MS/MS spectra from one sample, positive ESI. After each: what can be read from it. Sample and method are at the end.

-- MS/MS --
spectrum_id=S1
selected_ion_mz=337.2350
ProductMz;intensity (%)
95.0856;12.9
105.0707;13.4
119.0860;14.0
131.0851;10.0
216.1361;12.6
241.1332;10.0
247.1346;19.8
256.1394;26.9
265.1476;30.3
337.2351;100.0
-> Ion formula C18H34NaO4+; adduct and structure open. Another ion of the same compound would help confirm this. Retention 361 s.

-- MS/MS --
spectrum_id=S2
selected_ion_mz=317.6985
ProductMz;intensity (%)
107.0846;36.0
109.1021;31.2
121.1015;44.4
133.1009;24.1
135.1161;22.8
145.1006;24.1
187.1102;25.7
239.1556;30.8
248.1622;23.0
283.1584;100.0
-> Unknown. Retention 404 s.

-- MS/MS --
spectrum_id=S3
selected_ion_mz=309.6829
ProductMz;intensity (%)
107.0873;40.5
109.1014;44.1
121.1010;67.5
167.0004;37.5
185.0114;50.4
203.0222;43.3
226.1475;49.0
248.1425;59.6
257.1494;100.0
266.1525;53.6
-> Low-mass fragments fit 109.1014 C8H13+. Retention 415 s.

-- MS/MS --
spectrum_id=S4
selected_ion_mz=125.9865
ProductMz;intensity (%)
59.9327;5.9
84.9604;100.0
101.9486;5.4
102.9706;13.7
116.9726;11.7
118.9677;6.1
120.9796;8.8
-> Reads as inorganic or metal-containing ion. Estimated probability 0.80. Retention 739 s.

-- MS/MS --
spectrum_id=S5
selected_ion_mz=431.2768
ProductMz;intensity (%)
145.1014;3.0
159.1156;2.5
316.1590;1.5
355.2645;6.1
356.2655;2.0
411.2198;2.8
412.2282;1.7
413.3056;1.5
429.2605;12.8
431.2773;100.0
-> Ion formula C24H40NaO5+; adduct and structure open. Retention 338 s.

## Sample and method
Organism: Mus musculus
MS platform: maXis
Preparation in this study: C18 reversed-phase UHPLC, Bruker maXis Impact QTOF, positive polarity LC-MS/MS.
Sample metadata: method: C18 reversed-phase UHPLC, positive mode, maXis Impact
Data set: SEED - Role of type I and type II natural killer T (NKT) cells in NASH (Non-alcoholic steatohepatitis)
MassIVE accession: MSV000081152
